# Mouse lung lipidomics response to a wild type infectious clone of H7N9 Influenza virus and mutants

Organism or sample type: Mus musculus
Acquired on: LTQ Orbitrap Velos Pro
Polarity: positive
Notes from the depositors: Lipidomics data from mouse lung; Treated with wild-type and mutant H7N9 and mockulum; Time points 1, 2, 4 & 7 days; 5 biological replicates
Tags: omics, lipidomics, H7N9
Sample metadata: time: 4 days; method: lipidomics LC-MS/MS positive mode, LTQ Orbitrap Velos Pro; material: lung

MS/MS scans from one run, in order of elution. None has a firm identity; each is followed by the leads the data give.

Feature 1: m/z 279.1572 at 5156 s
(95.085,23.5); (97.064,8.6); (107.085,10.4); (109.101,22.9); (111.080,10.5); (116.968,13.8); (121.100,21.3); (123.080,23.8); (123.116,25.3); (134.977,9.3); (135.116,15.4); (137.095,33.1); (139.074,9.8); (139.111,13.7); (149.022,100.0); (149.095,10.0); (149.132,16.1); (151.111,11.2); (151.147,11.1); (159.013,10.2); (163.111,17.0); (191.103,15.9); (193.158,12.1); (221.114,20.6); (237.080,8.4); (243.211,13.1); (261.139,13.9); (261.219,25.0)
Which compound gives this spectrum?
Ion C16H23O4+, likely [M+H]+ of C16H22O4; structure open. Confidence 0.84.
Structure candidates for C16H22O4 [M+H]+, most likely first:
- Dibutyl phthalate, CCCCOC(=O)c1ccccc1C(=O)OCCCC (0.15)
- Octyl hydrogen phthalate, CCCCCCCCOC(=O)c1ccccc1C(=O)O (0.03)
- Diisobutyl phthalate, CC(C)COC(=O)c1ccccc1C(=O)OCC(C)C (0.03)
- other (0.79)
Fragment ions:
- m/z 193.158 C13H21O+ (C3H2O3 lost)
- m/z 163.111 C11H15O+
- m/z 151.147 C11H19+
- m/z 151.111 C10H15O+
- m/z 149.132 C11H17+
- m/z 149.095 C10H13O+
- m/z 149.022 C8H5O3+
- m/z 139.111 C9H15O+
- m/z 139.074 C8H11O2+
- m/z 137.095 C9H13O+
- m/z 135.116 C10H15+
- m/z 123.116 C9H15+
- m/z 123.080 C8H11O+
- m/z 121.100 C9H13+
- m/z 111.080 C7H11O+
- m/z 109.101 C8H13+
- m/z 107.085 C8H11+
- m/z 97.064 C6H9O+
- m/z 95.085 C7H11+

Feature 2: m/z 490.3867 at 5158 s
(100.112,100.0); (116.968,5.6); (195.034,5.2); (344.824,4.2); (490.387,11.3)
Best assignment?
Best ion formula, uncertain: C30H52NO4+. This scan alone may not settle the call. Confidence 0.85.
Fragment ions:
- m/z 490.387 precursor
- m/z 100.112 C6H14N+

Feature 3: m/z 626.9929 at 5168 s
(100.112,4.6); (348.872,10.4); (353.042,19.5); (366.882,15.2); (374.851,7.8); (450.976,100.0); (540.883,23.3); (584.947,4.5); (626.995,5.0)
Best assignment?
Reads as inorganic or metal-containing ion. Confidence 0.80.

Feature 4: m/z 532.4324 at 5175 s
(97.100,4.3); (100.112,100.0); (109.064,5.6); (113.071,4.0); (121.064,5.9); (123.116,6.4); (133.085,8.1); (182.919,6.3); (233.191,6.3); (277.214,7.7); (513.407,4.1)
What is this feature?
Best ion formula, uncertain: C33H58NO4+. This scan alone may not settle the call. Confidence 0.74.
Fragment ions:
- m/z 277.214 C18H29O2+
- m/z 123.116 C9H15+
- m/z 121.064 C8H9O+
- m/z 109.064 C7H9O+
- m/z 100.112 C6H14N+
- m/z 97.100 C7H13+

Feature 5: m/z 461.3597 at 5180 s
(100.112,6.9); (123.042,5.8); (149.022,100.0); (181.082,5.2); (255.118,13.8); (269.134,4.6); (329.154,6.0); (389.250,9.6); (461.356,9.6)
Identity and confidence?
Ion C29H49O4+, likely [M+H]+ of C29H48O4; structure open. Confidence 0.79.
Structure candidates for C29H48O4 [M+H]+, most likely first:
- 1-O-decyl 2-O-undecyl benzene-1,2-dicarboxylate, CCCCCCCCCCCOC(=O)c1ccccc1C(=O)OCCCCCCCCCC (0.20)
- 2-henicosoxycarbonylbenzoic acid, CCCCCCCCCCCCCCCCCCCCCOC(=O)c1ccccc1C(=O)O (0.07)
- other (0.73)
Fragment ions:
- m/z 461.356 precursor
- m/z 149.022 C8H5O3+

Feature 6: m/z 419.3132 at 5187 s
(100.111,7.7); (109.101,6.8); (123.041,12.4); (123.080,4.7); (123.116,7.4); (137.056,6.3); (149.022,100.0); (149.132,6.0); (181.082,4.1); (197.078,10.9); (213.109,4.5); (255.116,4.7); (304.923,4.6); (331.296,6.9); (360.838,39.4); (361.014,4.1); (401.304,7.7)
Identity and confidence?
Tentatively Diisononyl phthalate, CC(C)CCCCCCOC(=O)c1ccccc1C(=O)OCCCCCCC(C)C or a related isomer (C26H42O4, [M+H]+). Confidence 0.55.
Structure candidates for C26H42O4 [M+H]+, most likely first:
- Diisononyl phthalate, CC(C)CCCCCCOC(=O)c1ccccc1C(=O)OCCCCCCC(C)C (0.50)
- other (0.50)
Fragment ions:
- m/z 401.304 C26H41O3+ (H2O lost)
- m/z 149.132 C11H17+
- m/z 149.022 C8H5O3+
- m/z 123.116 C9H15+
- m/z 123.080 C8H11O+
- m/z 109.101 C8H13+

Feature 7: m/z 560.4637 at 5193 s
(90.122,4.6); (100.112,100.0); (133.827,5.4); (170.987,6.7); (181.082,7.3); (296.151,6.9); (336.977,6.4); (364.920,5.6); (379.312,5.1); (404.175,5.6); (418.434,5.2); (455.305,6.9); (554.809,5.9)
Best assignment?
Best ion formula, uncertain: C35H62NO4+. Confidence 0.69.
Fragment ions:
- m/z 100.112 C6H14N+

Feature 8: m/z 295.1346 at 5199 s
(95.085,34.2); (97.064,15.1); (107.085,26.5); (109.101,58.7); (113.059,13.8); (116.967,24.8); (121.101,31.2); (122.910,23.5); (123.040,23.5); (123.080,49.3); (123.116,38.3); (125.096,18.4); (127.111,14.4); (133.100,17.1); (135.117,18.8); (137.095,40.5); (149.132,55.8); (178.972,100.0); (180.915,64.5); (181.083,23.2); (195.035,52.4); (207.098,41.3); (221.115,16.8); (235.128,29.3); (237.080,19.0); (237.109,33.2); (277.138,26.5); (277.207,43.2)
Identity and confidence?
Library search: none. No formula scored well. By mass alone: 149.132 C11H17+, 137.095 C9H13O+, 127.111 C8H15O+, 125.096 C8H13O+, 123.116 C9H15+, 123.080 C8H11O+, 121.101 C9H13+, 113.059 C6H9O2+, 109.101 C8H13+, 107.085 C8H11+, 97.064 C6H9O+, 95.085 C7H11+.

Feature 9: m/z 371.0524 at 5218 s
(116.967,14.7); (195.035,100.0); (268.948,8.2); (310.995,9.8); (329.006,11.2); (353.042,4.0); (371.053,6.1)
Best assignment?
Reads as metal adduct ion. Confidence 0.78.

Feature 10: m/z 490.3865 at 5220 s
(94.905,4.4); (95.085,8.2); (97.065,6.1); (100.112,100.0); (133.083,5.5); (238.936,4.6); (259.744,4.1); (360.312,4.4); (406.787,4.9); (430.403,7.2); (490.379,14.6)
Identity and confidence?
Best ion formula, uncertain: C30H52NO4+. This scan alone may not settle the call. Confidence 0.83.
Fragment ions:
- m/z 100.112 C6H14N+
- m/z 97.065 C6H9O+
- m/z 95.085 C7H11+

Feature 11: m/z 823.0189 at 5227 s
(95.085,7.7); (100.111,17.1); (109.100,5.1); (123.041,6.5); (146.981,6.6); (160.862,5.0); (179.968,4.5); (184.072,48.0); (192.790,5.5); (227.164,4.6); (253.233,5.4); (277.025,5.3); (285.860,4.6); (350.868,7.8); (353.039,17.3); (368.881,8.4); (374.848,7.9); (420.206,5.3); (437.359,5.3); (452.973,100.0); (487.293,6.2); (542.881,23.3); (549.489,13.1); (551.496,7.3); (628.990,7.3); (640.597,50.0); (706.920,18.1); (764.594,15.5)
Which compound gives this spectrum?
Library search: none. No formula scored well. By mass alone: 100.111 C6H14N+, 95.085 C7H11+.

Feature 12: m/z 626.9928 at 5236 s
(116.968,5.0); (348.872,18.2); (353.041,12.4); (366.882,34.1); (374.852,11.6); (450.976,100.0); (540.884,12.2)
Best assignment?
Reads as inorganic or metal-containing ion. Confidence 0.80.

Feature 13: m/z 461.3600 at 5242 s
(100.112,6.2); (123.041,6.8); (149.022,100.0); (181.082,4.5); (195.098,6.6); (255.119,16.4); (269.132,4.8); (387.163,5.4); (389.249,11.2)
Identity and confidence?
Ion C29H49O4+, likely [M+H]+ of C29H48O4; structure open. Class: Benzene and substituted derivatives. Confidence 0.79.
Structure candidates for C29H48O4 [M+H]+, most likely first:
- 1-O-decyl 2-O-undecyl benzene-1,2-dicarboxylate, CCCCCCCCCCCOC(=O)c1ccccc1C(=O)OCCCCCCCCCC (0.20)
- 2-henicosoxycarbonylbenzoic acid, CCCCCCCCCCCCCCCCCCCCCOC(=O)c1ccccc1C(=O)O (0.07)
- other (0.73)
Fragment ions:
- m/z 149.022 C8H5O3+

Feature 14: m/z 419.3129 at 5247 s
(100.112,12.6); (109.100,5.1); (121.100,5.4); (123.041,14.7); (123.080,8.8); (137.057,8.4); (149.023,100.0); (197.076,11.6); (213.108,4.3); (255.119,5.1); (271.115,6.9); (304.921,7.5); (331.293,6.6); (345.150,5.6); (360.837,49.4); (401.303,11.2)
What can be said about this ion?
Tentatively Diisononyl phthalate, CC(C)CCCCCCOC(=O)c1ccccc1C(=O)OCCCCCCC(C)C or a related isomer (C26H42O4, [M+H]+). Confidence 0.55.
Structure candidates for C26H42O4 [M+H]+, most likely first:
- Diisononyl phthalate, CC(C)CCCCCCOC(=O)c1ccccc1C(=O)OCCCCCCC(C)C (0.50)
- other (0.50)
Fragment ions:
- m/z 401.303 C26H41O3+ (H2O lost)
- m/z 149.023 C8H5O3+
- m/z 123.080 C8H11O+
- m/z 121.100 C9H13+
- m/z 109.100 C8H13+

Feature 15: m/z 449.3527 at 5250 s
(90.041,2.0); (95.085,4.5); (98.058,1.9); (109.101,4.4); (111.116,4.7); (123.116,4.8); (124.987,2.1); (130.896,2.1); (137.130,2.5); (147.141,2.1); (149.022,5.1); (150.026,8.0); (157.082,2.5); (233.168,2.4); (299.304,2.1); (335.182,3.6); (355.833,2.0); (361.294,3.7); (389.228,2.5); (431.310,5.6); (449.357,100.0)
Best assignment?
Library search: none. No formula scored well. By mass alone: 123.116 C9H15+, 111.116 C8H15+, 109.101 C8H13+, 95.085 C7H11+.

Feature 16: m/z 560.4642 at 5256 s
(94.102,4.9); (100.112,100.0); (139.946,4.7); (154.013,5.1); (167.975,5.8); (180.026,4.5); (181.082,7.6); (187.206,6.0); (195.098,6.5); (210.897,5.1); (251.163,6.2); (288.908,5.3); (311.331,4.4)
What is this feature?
Best ion formula, uncertain: C35H62NO4+. This scan alone may not settle the call. Confidence 0.74.
Fragment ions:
- m/z 251.163 C15H23O3+
- m/z 187.206 C12H27O+
- m/z 154.013 C6H4NO4+
- m/z 100.112 C6H14N+

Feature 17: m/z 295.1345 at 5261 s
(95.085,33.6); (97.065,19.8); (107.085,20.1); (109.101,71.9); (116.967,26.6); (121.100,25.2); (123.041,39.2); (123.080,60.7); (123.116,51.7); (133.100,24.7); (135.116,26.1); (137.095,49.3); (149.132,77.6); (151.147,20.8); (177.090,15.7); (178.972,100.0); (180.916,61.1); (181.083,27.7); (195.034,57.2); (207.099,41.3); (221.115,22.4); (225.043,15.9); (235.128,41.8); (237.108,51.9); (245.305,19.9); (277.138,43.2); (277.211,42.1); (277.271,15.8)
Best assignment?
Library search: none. No formula scored well. By mass alone: 151.147 C11H19+, 149.132 C11H17+, 137.095 C9H13O+, 135.116 C10H15+, 123.116 C9H15+, 123.080 C8H11O+, 121.100 C9H13+, 109.101 C8H13+, 107.085 C8H11+, 97.065 C6H9O+, 95.085 C7H11+.

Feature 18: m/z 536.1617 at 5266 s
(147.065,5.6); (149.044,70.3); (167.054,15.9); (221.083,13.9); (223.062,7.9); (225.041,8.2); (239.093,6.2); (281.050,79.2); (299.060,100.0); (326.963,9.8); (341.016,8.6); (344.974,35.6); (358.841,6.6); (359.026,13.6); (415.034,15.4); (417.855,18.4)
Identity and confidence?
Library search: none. No formula scored well. By mass alone: 149.044 C5H9O5+, 147.065 C6H11O4+.

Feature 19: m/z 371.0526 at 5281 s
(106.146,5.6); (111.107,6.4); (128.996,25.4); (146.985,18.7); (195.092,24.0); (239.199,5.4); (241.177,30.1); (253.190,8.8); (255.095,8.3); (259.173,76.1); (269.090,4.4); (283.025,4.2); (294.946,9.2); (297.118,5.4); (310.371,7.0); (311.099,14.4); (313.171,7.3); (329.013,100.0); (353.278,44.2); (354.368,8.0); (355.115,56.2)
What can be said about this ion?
Reads as metal adduct ion. This scan alone may not settle the call. Confidence 0.76.
